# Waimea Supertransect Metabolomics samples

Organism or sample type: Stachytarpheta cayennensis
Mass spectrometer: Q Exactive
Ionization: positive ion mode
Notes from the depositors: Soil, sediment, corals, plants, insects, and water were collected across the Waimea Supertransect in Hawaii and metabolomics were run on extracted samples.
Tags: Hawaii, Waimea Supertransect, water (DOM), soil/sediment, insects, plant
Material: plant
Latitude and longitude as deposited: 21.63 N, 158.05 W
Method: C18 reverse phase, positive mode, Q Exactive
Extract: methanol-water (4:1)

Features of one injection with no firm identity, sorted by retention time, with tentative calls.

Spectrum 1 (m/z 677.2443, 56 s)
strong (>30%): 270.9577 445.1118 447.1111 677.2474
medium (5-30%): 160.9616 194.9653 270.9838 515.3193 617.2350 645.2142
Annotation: No formula scored well. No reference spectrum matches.

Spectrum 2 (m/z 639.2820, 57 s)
strong (>30%): 232.9225 561.2499 [C34H33N4O4+ loss of C2H6O3] 607.2550 [C35H35N4O6+ loss of CH4O] 621.2715 [C36H37N4O6+ loss of H2O] 639.2826 [C36H39N4O7+ precursor]
medium (5-30%): 547.2353 [C33H31N4O4+ loss of C3H8O3] 565.2454 [C33H33N4O5+ loss of C3H6O2] 569.2751 579.2604 [C34H35N4O5+ loss of C2H4O2] 597.2732 [C34H37N4O6+ loss of C2H2O]
Annotation: Tentative composition C36H39N4O7+. Estimated probability 0.59.
Candidates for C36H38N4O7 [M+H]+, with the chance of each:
- C=Cc1c2[nH]c(c1CO)C=C1NC(=C3c4[nH]c(c(C)c4C(=O)C3C(=O)OC)C=c3[nH]c(c(C=O)c3CC)=C2)C(CCC(=O)OC)C1C (14%)
- C=Cc1c2[nH]c(c1C)C=C1NC(=C3c4[nH]c(c(CO)c4C(=O)C3C(=O)OC)C=c3[nH]c(c(C=O)c3CC)=C2)C(CCC(=O)OC)C1C (9%)
- none of these (77%)

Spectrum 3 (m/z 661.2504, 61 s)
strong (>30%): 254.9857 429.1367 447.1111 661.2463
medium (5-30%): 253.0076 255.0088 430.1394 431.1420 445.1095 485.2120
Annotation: No formula scored well. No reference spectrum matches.
